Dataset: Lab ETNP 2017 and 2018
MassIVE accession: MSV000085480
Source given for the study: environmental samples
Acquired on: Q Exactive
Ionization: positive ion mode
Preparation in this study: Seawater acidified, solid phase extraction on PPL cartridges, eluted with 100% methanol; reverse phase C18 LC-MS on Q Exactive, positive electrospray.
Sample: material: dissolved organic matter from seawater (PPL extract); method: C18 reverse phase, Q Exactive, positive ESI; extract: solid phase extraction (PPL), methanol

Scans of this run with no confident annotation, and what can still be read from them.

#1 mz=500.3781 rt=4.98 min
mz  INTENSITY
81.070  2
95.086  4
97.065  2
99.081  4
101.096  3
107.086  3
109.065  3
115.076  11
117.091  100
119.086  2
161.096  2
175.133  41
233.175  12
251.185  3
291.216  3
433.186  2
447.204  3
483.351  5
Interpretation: [M+NH4]+ of C24H50O9, probably PPG (8), CC(O)COC(C)COC(C)COC(C)COC(C)COC(C)COC(C)COC(C)CO. Class: Organooxygen compounds. (p = 0.74).
Fragment ions: 99.081 C6H11O+ | 115.076 C6H11O2+ | 117.091 C6H13O2+ | 175.133 C9H19O3+ | 233.175 C12H25O4+ | 483.351 C24H51O9+ (loss of NH3)
Chance of each structure for C24H50O9 [M+NH4]+: PPG (8), CC(O)COC(C)COC(C)COC(C)COC(C)COC(C)COC(C)COC(C)CO 74% | OCCCOCCCOCCCOCCCOCCCOCCCOCCCOCCCO 5% | CC(O)COC(C)COC(C)COC(C)COCC(C)OCC(C)OCC(C)OCC(C)O 4% | not listed 17%

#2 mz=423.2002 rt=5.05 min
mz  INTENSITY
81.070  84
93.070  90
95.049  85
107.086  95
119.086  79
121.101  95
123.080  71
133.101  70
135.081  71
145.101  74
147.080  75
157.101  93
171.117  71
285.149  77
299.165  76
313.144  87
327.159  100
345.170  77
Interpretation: C22H31O8+; most likely C22H30O8 as [M+H]+. No structure assigned. Class: Prenol lipids. (p = 0.83).
Fragment ions: 81.070 C6H9+ | 93.070 C7H9+ | 95.049 C6H7O+ | 107.086 C8H11+ | 119.086 C9H11+ | 121.101 C9H13+ | 123.080 C8H11O+ | 133.101 C10H13+ | 135.081 C9H11O+ | 145.101 C11H13+ | 147.080 C10H11O+ | 157.101 C12H13+ | 171.117 C13H15+ | 285.149 C18H21O3+ (loss of C4H10O5) | 299.165 C19H23O3+ (loss of C3H8O5) | 313.144 C19H21O4+ (loss of C3H10O4) | 327.159 C20H23O4+ (loss of C2H8O4) | 345.170 C20H25O5+ (loss of C2H6O3)

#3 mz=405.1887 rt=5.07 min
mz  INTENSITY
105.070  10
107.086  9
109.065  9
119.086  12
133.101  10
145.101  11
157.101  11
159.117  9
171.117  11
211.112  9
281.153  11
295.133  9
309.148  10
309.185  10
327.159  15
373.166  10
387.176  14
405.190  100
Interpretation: C22H29O7+; most likely C22H28O7 as [M+H]+. No structure assigned. (p = 0.86).
Fragment ions: 105.070 C8H9+ | 107.086 C8H11+ | 109.065 C7H9O+ | 119.086 C9H11+ | 133.101 C10H13+ | 145.101 C11H13+ | 157.101 C12H13+ | 159.117 C12H15+ | 171.117 C13H15+ | 211.112 C15H15O+ (loss of C7H14O6) | 281.153 C19H21O2+ (loss of C3H8O5) | 295.133 C19H19O3+ (loss of C3H10O4) | 309.148 C20H21O3+ (loss of C2H8O4) | 309.185 C21H25O2+ (loss of CH4O5) | 327.159 C20H23O4+ (loss of C2H6O3) | 373.166 C21H25O6+ (loss of CH4O) | 405.190 C22H29O7+ (precursor)

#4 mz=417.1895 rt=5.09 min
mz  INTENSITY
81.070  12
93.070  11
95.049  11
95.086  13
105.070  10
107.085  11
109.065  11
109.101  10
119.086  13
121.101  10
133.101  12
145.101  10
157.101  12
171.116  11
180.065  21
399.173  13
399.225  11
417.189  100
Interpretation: Best ion formula, uncertain: C23H29O7+. A better scan would help confirm this. (p = 0.83).
Fragment ions: 81.070 C6H9+ | 93.070 C7H9+ | 95.049 C6H7O+ | 95.086 C7H11+ | 105.070 C8H9+ | 107.085 C8H11+ | 109.065 C7H9O+ | 109.101 C8H13+ | 119.086 C9H11+ | 121.101 C9H13+ | 133.101 C10H13+ | 145.101 C11H13+ | 157.101 C12H13+ | 171.116 C13H15+ | 417.189 C23H29O7+ (precursor)

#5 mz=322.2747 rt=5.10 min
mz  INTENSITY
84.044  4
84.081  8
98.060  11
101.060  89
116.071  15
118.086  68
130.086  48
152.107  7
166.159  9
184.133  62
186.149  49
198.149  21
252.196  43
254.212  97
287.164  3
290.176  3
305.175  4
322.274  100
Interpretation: C20H36NO2+; most likely C20H35NO2 as [M+H]+. No structure assigned. (p = 0.89).
Fragment ions: 84.081 C5H10N+ | 98.060 C5H8NO+ | 101.060 C5H9O2+ | 116.071 C5H10NO2+ | 118.086 C5H12NO2+ | 130.086 C6H12NO2+ (loss of C14H24) | 152.107 C9H14NO+ (loss of C11H22O) | 166.159 C11H20N+ (loss of C9H16O2) | 184.133 C10H18NO2+ (loss of C10H18) | 186.149 C10H20NO2+ (loss of C10H16) | 198.149 C11H20NO2+ (loss of C9H16) | 252.196 C15H26NO2+ (loss of C5H10) | 254.212 C15H28NO2+ (loss of C5H8) | 322.274 C20H36NO2+ (precursor)

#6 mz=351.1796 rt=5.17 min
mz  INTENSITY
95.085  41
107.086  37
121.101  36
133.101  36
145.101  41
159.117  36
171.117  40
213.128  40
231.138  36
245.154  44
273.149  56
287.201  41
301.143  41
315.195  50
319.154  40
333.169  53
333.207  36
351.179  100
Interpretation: C19H27O6+; most likely C19H26O6 as [M+H]+. No structure assigned. (p = 0.88).
Fragment ions: 95.085 C7H11+ | 107.086 C8H11+ | 121.101 C9H13+ | 133.101 C10H13+ | 145.101 C11H13+ | 159.117 C12H15+ (loss of C7H12O6) | 171.117 C13H15+ (loss of C6H12O6) | 213.128 C15H17O+ (loss of C4H10O5) | 231.138 C15H19O2+ (loss of C4H8O4) | 245.154 C16H21O2+ (loss of C3H6O4) | 273.149 C17H21O3+ (loss of C2H6O3) | 301.143 C18H21O4+ (loss of CH6O2) | 319.154 C18H23O5+ (loss of CH4O) | 333.169 C19H25O5+ (loss of H2O) | 351.179 C19H27O6+ (precursor)

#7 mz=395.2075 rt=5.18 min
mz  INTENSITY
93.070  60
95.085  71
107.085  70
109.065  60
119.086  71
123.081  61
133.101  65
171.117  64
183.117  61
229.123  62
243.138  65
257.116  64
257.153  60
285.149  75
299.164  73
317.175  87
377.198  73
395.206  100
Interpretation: C21H31O7+; most likely C21H30O7 as [M+H]+. No structure assigned. (p = 0.88).
Fragment ions: 93.070 C7H9+ | 95.085 C7H11+ | 107.085 C8H11+ | 109.065 C7H9O+ | 119.086 C9H11+ | 123.081 C8H11O+ | 133.101 C10H13+ | 171.117 C13H15+ | 183.117 C14H15+ | 229.123 C15H17O2+ (loss of C6H14O5) | 243.138 C16H19O2+ (loss of C5H12O5) | 257.153 C17H21O2+ (loss of C4H10O5) | 285.149 C18H21O3+ (loss of C3H10O4) | 299.164 C19H23O3+ (loss of C2H8O4) | 317.175 C19H25O4+ (loss of C2H6O3) | 395.206 C21H31O7+ (precursor)

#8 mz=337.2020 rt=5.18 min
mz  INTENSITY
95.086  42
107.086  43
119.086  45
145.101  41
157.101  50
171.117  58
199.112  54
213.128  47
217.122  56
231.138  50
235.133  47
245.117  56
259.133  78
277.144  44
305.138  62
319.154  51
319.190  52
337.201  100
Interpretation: Best ion formula, uncertain: C19H29O5+. (p = 0.72).
Fragment ions: 95.086 C7H11+ | 107.086 C8H11+ | 119.086 C9H11+ | 145.101 C11H13+ (loss of C8H16O5) | 157.101 C12H13+ (loss of C7H16O5) | 171.117 C13H15+ (loss of C6H14O5) | 217.122 C14H17O2+ (loss of C5H12O3) | 231.138 C15H19O2+ (loss of C4H10O3) | 235.133 C14H19O3+ (loss of C5H10O2) | 259.133 C16H19O3+ (loss of C3H10O2) | 277.144 C16H21O4+ (loss of C3H8O) | 319.190 C19H27O4+ (loss of H2O) | 337.201 C19H29O5+ (precursor)

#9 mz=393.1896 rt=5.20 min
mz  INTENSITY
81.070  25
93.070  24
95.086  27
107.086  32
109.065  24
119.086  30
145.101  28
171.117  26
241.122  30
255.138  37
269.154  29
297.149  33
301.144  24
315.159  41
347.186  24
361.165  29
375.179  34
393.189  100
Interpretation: C21H29O7+; most likely C21H28O7 as [M+H]+. No structure assigned. (p = 0.75).
Fragment ions: 81.070 C6H9+ | 93.070 C7H9+ | 95.086 C7H11+ | 107.086 C8H11+ | 109.065 C7H9O+ | 119.086 C9H11+ | 145.101 C11H13+ | 171.117 C13H15+ | 241.122 C16H17O2+ (loss of C5H12O5) | 255.138 C17H19O2+ (loss of C4H10O5) | 269.154 C18H21O2+ (loss of C3H8O5) | 297.149 C19H21O3+ (loss of C2H8O4) | 301.144 C18H21O4+ (loss of C3H8O3) | 315.159 C19H23O4+ (loss of C2H6O3) | 347.186 C20H27O5+ (loss of CH2O2) | 361.165 C20H25O6+ (loss of CH4O) | 375.179 C21H27O6+ (loss of H2O) | 393.189 C21H29O7+ (precursor)

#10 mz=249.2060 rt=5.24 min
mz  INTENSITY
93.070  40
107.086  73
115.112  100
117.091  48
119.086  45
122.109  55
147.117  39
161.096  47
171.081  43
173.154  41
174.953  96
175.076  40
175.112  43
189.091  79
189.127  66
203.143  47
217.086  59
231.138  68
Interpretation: C13H29O4+; most likely C13H28O4 as [M+H]+. No structure assigned. Some main peaks are unassigned, so the spectrum may be mixed.

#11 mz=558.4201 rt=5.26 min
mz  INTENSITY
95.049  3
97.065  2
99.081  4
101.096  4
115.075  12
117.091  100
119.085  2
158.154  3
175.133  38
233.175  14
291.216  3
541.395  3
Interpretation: [M+NH4]+ of C27H56O10; best candidate, uncertain: PPG (9), CC(O)COC(C)COC(C)COC(C)COC(C)COC(C)COC(C)COC(C)COC(C)CO. Class: Organooxygen compounds. (p = 0.65).
Fragment ions: 101.096 C6H13O+ | 115.075 C6H11O2+ | 117.091 C6H13O2+ | 175.133 C9H19O3+ | 233.175 C12H25O4+
Chance of each structure for C27H56O10 [M+NH4]+: PPG (9), CC(O)COC(C)COC(C)COC(C)COC(C)COC(C)COC(C)COC(C)COC(C)CO 65% | not listed 35%

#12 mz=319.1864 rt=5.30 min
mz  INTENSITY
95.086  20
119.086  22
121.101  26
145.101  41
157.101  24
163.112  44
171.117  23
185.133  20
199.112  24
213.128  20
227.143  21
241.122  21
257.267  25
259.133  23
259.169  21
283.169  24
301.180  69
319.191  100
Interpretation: Low-mass fragments fit 163.112 C11H15O+, 121.101 C9H13+, 119.086 C9H11+, 95.086 C7H11+. No formula scored well. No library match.

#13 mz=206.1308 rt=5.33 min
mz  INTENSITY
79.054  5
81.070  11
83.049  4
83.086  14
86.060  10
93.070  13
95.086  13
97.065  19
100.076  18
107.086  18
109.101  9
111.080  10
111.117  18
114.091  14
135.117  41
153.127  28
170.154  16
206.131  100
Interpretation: Best ion formula, uncertain: C10H21ClNO+. (p = 0.80).
Fragment ions: 79.054 C6H7+ (loss of C4H14ClNO) | 81.070 C6H9+ (loss of C4H12ClNO) | 83.049 C5H7O+ (loss of C5H14ClN) | 83.086 C6H11+ (loss of C4H10ClNO) | 86.060 C4H8NO+ (loss of C6H13Cl) | 93.070 C7H9+ (loss of C3H12ClNO) | 95.086 C7H11+ (loss of C3H10ClNO) | 97.065 C6H9O+ (loss of C4H12ClN) | 100.076 C5H10NO+ (loss of C5H11Cl) | 107.086 C8H11+ (loss of C2H10ClNO) | 109.101 C8H13+ (loss of C2H8ClNO) | 111.080 C7H11O+ (loss of C3H10ClN) | 111.117 C8H15+ (loss of C2H6ClNO) | 114.091 C6H12NO+ (loss of C4H9Cl) | 170.154 C10H20NO+ (loss of HCl) | 206.131 C10H21ClNO+ (precursor)

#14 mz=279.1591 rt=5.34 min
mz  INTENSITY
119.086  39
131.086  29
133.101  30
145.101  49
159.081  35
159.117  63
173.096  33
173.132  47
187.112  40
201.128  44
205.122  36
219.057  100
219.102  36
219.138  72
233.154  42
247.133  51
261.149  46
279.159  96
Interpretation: C16H23O4+; most likely C16H22O4 as [M+H]+. No structure assigned. (p = 0.89).
Fragment ions: 119.086 C9H11+ (loss of C7H12O4) | 131.086 C10H11+ (loss of C6H12O4) | 133.101 C10H13+ (loss of C6H10O4) | 145.101 C11H13+ (loss of C5H10O4) | 159.081 C11H11O+ (loss of C5H12O3) | 159.117 C12H15+ (loss of C4H8O4) | 173.096 C12H13O+ (loss of C4H10O3) | 173.132 C13H17+ (loss of C3H6O4) | 187.112 C13H15O+ (loss of C3H8O3) | 201.128 C14H17O+ (loss of C2H6O3) | 205.122 C13H17O2+ (loss of C3H6O2) | 219.102 C13H15O3+ (loss of C3H8O) | 219.138 C14H19O2+ (loss of C2H4O2) | 233.154 C15H21O2+ (loss of CH2O2) | 247.133 C15H19O3+ (loss of CH4O) | 261.149 C16H21O3+ (loss of H2O) | 279.159 C16H23O4+ (precursor)

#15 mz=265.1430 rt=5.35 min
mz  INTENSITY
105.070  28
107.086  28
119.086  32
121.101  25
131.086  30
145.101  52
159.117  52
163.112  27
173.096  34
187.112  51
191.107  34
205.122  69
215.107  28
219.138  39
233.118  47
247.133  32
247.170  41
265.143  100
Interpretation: Best ion formula, uncertain: C15H21O4+. A better scan would help confirm this. (p = 0.76).
Fragment ions: 105.070 C8H9+ (loss of C7H12O4) | 107.086 C8H11+ (loss of C7H10O4) | 119.086 C9H11+ (loss of C6H10O4) | 121.101 C9H13+ (loss of C6H8O4) | 131.086 C10H11+ (loss of C5H10O4) | 145.101 C11H13+ (loss of C4H8O4) | 159.117 C12H15+ (loss of C3H6O4) | 163.112 C11H15O+ (loss of C4H6O3) | 173.096 C12H13O+ (loss of C3H8O3) | 187.112 C13H15O+ (loss of C2H6O3) | 191.107 C12H15O2+ (loss of C3H6O2) | 205.122 C13H17O2+ (loss of C2H4O2) | 215.107 C14H15O2+ (loss of CH6O2) | 219.138 C14H19O2+ (loss of CH2O2) | 233.118 C14H17O3+ (loss of CH4O) | 247.133 C15H19O3+ (loss of H2O) | 265.143 C15H21O4+ (precursor)

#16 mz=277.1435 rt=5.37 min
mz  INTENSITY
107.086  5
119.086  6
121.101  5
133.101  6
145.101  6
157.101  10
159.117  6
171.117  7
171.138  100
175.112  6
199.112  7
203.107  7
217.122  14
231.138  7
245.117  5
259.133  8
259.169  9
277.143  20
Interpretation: Ion formula C16H21O4+; adduct and structure open.

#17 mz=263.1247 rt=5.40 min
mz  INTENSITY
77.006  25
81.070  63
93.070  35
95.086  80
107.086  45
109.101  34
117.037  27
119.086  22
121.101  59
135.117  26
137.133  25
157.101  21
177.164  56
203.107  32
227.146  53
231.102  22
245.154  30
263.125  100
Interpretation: Best ion formula, uncertain: C13H20NaO4+. This ion alone may not settle the call. (p = 0.68).
Fragment ions: 81.070 C6H9+ (loss of C7H11NaO4) | 93.070 C7H9+ (loss of C6H11NaO4) | 95.086 C7H11+ (loss of C6H9NaO4) | 107.086 C8H11+ (loss of C5H9NaO4) | 109.101 C8H13+ (loss of C5H7NaO4) | 119.086 C9H11+ (loss of C4H9NaO4) | 121.101 C9H13+ (loss of C4H7NaO4) | 135.117 C10H15+ (loss of C3H5NaO4) | 137.133 C10H17+ (loss of C3H3NaO4) | 157.101 C12H13+ (loss of CH7NaO4) | 203.107 C13H15O2+ (loss of H5NaO2) | 263.125 C13H20NaO4+ (precursor)

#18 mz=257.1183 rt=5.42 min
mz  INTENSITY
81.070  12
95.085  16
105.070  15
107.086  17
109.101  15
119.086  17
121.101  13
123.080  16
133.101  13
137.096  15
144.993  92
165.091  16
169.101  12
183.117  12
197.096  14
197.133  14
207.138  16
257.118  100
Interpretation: Best ion formula, uncertain: C11H22NaO3S+. (p = 0.67).
Fragment ions: 81.070 C6H9+ (loss of C5H13NaO3S) | 95.085 C7H11+ (loss of C4H11NaO3S) | 105.070 C8H9+ (loss of C3H13NaO3S) | 107.086 C8H11+ (loss of C3H11NaO3S) | 109.101 C8H13+ (loss of C3H9NaO3S) | 119.086 C9H11+ (loss of C2H11NaO3S) | 121.101 C9H13+ (loss of C2H9NaO3S) | 123.080 C8H11O+ (loss of C3H11NaO2S) | 133.101 C10H13+ (loss of CH9NaO3S) | 137.096 C9H13O+ (loss of C2H9NaO2S) | 144.993 C3H6NaO3S+ (loss of C8H16) | 183.117 C9H20NaS+ (loss of C2H2O3) | 197.096 C9H18NaOS+ (loss of C2H4O2) | 257.118 C11H22NaO3S+ (precursor)

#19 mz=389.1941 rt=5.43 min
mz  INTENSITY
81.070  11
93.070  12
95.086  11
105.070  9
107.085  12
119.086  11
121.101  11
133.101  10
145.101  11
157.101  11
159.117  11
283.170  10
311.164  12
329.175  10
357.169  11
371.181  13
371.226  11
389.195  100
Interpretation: Best ion formula, uncertain: C22H29O6+. (p = 0.89).
Fragment ions: 81.070 C6H9+ | 93.070 C7H9+ | 95.086 C7H11+ | 105.070 C8H9+ | 107.085 C8H11+ | 119.086 C9H11+ | 121.101 C9H13+ | 133.101 C10H13+ | 145.101 C11H13+ | 157.101 C12H13+ | 159.117 C12H15+ | 283.170 C19H23O2+ (loss of C3H6O4) | 311.164 C20H23O3+ (loss of C2H6O3) | 329.175 C20H25O4+ (loss of C2H4O2) | 357.169 C21H25O5+ (loss of CH4O) | 389.195 C22H29O6+ (precursor)

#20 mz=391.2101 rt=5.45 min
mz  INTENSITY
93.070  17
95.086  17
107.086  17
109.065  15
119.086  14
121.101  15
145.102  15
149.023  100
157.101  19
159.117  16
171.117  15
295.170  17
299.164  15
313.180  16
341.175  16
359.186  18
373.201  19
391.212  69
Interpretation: C22H31O6+; most likely C22H30O6 as [M+H]+. No structure assigned. A better scan would help confirm this. (p = 0.81).
Fragment ions: 93.070 C7H9+ | 95.086 C7H11+ | 107.086 C8H11+ | 109.065 C7H9O+ | 119.086 C9H11+ | 121.101 C9H13+ | 145.102 C11H13+ | 149.023 C8H5O3+ | 157.101 C12H13+ | 159.117 C12H15+ | 171.117 C13H15+ | 295.170 C20H23O2+ (loss of C2H8O4) | 299.164 C19H23O3+ (loss of C3H8O3) | 313.180 C20H25O3+ (loss of C2H6O3) | 341.175 C21H25O4+ (loss of CH6O2) | 359.186 C21H27O5+ (loss of CH4O) | 373.201 C22H29O5+ (loss of H2O) | 391.212 C22H31O6+ (precursor)

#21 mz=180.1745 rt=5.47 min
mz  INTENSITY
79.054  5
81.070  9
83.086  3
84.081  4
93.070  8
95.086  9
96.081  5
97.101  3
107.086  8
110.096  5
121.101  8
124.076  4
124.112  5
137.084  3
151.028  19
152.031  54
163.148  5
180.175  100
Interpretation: Best ion formula, uncertain: C12H22N+. May be an in-source fragment.

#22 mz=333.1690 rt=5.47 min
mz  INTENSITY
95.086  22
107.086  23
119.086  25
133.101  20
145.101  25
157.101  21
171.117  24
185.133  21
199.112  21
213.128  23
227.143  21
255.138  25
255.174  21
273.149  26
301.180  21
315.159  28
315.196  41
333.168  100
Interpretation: Ion formula C19H25O5+; adduct and structure open. (p = 1.00).
Fragment ions: 95.086 C7H11+ | 107.086 C8H11+ | 119.086 C9H11+ | 133.101 C10H13+ | 145.101 C11H13+ (loss of C8H12O5) | 157.101 C12H13+ (loss of C7H12O5) | 171.117 C13H15+ (loss of C6H10O5) | 185.133 C14H17+ (loss of C5H8O5) | 199.112 C14H15O+ (loss of C5H10O4) | 213.128 C15H17O+ (loss of C4H8O4) | 227.143 C16H19O+ (loss of C3H6O4) | 255.138 C17H19O2+ (loss of C2H6O3) | 255.174 C18H23O+ (loss of CH2O4) | 273.149 C17H21O3+ (loss of C2H4O2) | 315.159 C19H23O4+ (loss of H2O) | 333.168 C19H25O5+ (precursor)

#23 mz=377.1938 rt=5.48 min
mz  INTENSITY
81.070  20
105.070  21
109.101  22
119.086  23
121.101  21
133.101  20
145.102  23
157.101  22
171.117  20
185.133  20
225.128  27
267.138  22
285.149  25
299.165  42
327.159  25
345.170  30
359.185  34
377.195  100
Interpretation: C21H29O6+; most likely C21H28O6 as [M+H]+. No structure assigned. Class: Prenol lipids. (p = 0.87).
Fragment ions: 81.070 C6H9+ | 105.070 C8H9+ | 109.101 C8H13+ | 119.086 C9H11+ | 121.101 C9H13+ | 133.101 C10H13+ | 145.102 C11H13+ | 157.101 C12H13+ | 171.117 C13H15+ | 185.133 C14H17+ (loss of C7H12O6) | 225.128 C16H17O+ (loss of C5H12O5) | 267.138 C18H19O2+ (loss of C3H10O4) | 285.149 C18H21O3+ (loss of C3H8O3) | 299.165 C19H23O3+ (loss of C2H6O3) | 327.159 C20H23O4+ (loss of CH6O2) | 345.170 C20H25O5+ (loss of CH4O) | 359.185 C21H27O5+ (loss of H2O) | 377.195 C21H29O6+ (precursor)

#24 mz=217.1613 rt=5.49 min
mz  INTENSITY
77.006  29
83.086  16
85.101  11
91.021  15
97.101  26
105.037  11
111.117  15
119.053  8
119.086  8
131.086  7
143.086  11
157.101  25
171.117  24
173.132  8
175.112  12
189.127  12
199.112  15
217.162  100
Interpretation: C12H25OS+; most likely C12H24OS as [M+H]+. No structure assigned.

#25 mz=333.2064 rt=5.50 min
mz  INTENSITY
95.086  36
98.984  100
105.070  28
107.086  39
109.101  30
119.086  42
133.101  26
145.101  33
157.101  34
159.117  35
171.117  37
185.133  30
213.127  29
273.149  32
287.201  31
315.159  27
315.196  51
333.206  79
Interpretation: Ion formula C20H29O4+; adduct and structure open. (p = 1.00).
Fragment ions: 95.086 C7H11+ | 105.070 C8H9+ | 107.086 C8H11+ | 109.101 C8H13+ | 119.086 C9H11+ | 133.101 C10H13+ | 145.101 C11H13+ (loss of C9H16O4) | 157.101 C12H13+ (loss of C8H16O4) | 159.117 C12H15+ (loss of C8H14O4) | 171.117 C13H15+ (loss of C7H14O4) | 185.133 C14H17+ (loss of C6H12O4) | 213.127 C15H17O+ (loss of C5H12O3) | 273.149 C17H21O3+ (loss of C3H8O) | 287.201 C19H27O2+ (loss of CH2O2) | 315.196 C20H27O3+ (loss of H2O) | 333.206 C20H29O4+ (precursor)
